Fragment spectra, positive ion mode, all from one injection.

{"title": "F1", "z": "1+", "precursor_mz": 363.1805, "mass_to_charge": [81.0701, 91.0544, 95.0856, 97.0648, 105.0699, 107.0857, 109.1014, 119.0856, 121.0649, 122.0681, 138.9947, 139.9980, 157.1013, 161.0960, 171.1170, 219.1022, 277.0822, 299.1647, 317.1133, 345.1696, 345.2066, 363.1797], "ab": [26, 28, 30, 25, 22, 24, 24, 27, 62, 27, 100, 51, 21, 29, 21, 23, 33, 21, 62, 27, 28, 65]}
C20H27O6+; most likely C20H26O6 as [M+H]+. No structure assigned. (p = 0.90). It comes off at 8.7 min.
Peak assignments: m/z 81.0701 C6H9+; m/z 91.0544 C7H7+; m/z 95.0856 C7H11+; m/z 97.0648 C6H9O+; m/z 105.0699 C8H9+; m/z 107.0857 C8H11+; m/z 109.1014 C8H13+; m/z 119.0856 C9H11+; m/z 121.0649 C8H9O+; m/z 157.1013 C12H13+; m/z 161.0960 C11H13O+; m/z 171.1170 C13H15+ (loss of C7H12O6); m/z 219.1022 C13H15O3+ (loss of C7H12O3); m/z 299.1647 C19H23O3+ (loss of CH2O2 + H2O); m/z 345.1696 C20H25O5+ (loss of H2O); m/z 363.1797 C20H27O6+ precursor

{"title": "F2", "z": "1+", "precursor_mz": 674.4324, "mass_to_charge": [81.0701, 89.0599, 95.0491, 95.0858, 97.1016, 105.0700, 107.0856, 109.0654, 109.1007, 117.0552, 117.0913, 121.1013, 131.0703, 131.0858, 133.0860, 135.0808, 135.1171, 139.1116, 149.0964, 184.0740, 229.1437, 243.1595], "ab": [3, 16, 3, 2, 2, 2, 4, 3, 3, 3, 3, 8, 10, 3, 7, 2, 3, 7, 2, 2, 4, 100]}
C31H64NO14+; most likely C31H60O14 as [M+NH4]+. No structure assigned. (p = 0.74). It comes off at 8.7 min.
Peak assignments: m/z 89.0599 C4H9O2+; m/z 107.0856 C8H11+; m/z 121.1013 C9H13+; m/z 131.0703 C6H11O3+; m/z 133.0860 C6H13O3+; m/z 139.1116 C9H15O+; m/z 243.1595 C13H23O4+

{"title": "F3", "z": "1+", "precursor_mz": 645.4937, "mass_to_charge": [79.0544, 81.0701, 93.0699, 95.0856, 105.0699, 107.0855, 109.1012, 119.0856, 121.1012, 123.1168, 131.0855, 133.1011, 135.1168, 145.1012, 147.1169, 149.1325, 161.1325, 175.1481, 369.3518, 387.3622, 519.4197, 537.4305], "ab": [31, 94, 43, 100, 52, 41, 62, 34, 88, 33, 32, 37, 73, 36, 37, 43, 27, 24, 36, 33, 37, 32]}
Tentative composition C36H69O9+. Another ion of the same compound would help confirm this. (p = 0.76). It comes off at 8.6 min.
Peak assignments: m/z 79.0544 C6H7+; m/z 81.0701 C6H9+; m/z 93.0699 C7H9+; m/z 95.0856 C7H11+; m/z 105.0699 C8H9+; m/z 107.0855 C8H11+; m/z 109.1012 C8H13+; m/z 119.0856 C9H11+; m/z 121.1012 C9H13+; m/z 123.1168 C9H15+; m/z 131.0855 C10H11+; m/z 133.1011 C10H13+; m/z 135.1168 C10H15+; m/z 145.1012 C11H13+; m/z 147.1169 C11H15+; m/z 149.1325 C11H17+; m/z 161.1325 C12H17+; m/z 175.1481 C13H19+

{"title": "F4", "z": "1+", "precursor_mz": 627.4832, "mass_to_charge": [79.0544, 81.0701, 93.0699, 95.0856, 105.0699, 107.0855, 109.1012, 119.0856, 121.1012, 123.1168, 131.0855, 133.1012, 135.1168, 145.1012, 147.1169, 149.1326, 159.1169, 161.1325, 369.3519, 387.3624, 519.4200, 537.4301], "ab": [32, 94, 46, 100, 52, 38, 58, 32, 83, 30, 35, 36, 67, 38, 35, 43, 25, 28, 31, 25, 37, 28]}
C36H67O8+; most likely C36H66O8 as [M+H]+. No structure assigned. (p = 0.84). It comes off at 8.6 min.
Peak assignments: m/z 79.0544 C6H7+; m/z 81.0701 C6H9+; m/z 93.0699 C7H9+; m/z 95.0856 C7H11+; m/z 105.0699 C8H9+; m/z 107.0855 C8H11+; m/z 109.1012 C8H13+; m/z 119.0856 C9H11+; m/z 121.1012 C9H13+; m/z 123.1168 C9H15+; m/z 131.0855 C10H11+; m/z 133.1012 C10H13+; m/z 135.1168 C10H15+; m/z 145.1012 C11H13+; m/z 147.1169 C11H15+; m/z 149.1326 C11H17+; m/z 159.1169 C12H15+; m/z 161.1325 C12H17+; m/z 387.3624 C27H47O+; m/z 537.4301 C36H57O3+ (loss of H10O5)

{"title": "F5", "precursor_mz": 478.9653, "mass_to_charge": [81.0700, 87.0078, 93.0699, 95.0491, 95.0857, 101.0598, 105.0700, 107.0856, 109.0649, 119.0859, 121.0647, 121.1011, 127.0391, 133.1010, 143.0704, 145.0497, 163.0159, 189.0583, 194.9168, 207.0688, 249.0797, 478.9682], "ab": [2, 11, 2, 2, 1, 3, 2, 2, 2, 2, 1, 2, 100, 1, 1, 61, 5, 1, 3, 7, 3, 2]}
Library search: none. No confident formula. By mass alone: 145.0497 C6H9O4+, 127.0391 C6H7O3+, 87.0078 C3H3O3+. It comes off at 8.5 min.

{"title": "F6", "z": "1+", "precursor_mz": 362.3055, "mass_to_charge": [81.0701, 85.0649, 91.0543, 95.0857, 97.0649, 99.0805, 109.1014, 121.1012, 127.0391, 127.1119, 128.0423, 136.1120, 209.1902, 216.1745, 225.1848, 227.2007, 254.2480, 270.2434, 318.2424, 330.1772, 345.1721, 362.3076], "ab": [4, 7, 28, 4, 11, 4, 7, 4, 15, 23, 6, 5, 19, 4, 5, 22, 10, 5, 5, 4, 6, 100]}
C23H40NO2+; most likely C23H40NO2 as [M]+. No structure assigned. (p = 0.86). It comes off at 8.5 min.
Peak assignments: m/z 81.0701 C6H9+; m/z 85.0649 C5H9O+; m/z 91.0543 C7H7+; m/z 95.0857 C7H11+; m/z 97.0649 C6H9O+; m/z 99.0805 C6H11O+; m/z 109.1014 C8H13+; m/z 121.1012 C9H13+; m/z 127.1119 C8H15O+; m/z 136.1120 C9H14N+; m/z 209.1902 C14H25O+ (loss of C9H15NO); m/z 216.1745 C15H22N+ (loss of C8H18O2); m/z 225.1848 C14H25O2+ (loss of C9H15N); m/z 227.2007 C14H27O2+ (loss of C9H13N); m/z 254.2480 C16H32NO+ (loss of C7H8O); m/z 270.2434 C16H32NO2+ (loss of C7H8); m/z 318.2424 C20H32NO2+ (loss of C3H8); m/z 362.3076 C23H40NO2+ precursor

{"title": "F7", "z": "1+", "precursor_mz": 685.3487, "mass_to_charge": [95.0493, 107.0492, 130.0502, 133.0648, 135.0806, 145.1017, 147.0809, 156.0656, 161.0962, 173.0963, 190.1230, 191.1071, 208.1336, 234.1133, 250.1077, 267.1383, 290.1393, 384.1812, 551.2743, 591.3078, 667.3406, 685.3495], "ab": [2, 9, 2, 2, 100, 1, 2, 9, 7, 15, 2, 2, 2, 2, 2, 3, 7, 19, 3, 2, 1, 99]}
C40H49N2O8+; most likely C40H48N2O8 as [M+H]+. No structure assigned. Class: Benzene and substituted derivatives. (p = 0.88). It comes off at 8.7 min.
Peak assignments: m/z 107.0492 C7H7O+; m/z 135.0806 C9H11O+; m/z 156.0656 C7H10NO3+; m/z 161.0962 C11H13O+; m/z 173.0963 C12H13O+; m/z 290.1393 C16H20NO4+; m/z 384.1812 C22H26NO5+; m/z 685.3495 C40H49N2O8+ precursor
Candidates for C40H48N2O8 [M+H]+, with the chance of each: CC(C)(c1ccc(O)cc1)c1ccc(OCC(O)CNC(=O)CCC(=O)NCC(O)COc2ccc(C(C)(C)c3ccc(O)cc3)cc2)cc1 (in silico): 22%; not listed: 78%

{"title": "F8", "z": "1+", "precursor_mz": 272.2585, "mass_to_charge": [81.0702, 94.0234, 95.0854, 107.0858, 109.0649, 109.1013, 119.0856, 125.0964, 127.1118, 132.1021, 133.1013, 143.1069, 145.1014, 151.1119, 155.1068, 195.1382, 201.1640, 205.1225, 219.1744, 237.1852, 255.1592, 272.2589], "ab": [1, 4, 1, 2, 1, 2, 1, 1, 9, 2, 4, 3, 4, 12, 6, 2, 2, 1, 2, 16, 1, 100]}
C16H34NO2+; most likely C16H33NO2 as [M+H]+. No structure assigned. It comes off at 8.7 min.

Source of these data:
Source given for the study: environmental samples
Mass spectrometer: Q Exactive
Material: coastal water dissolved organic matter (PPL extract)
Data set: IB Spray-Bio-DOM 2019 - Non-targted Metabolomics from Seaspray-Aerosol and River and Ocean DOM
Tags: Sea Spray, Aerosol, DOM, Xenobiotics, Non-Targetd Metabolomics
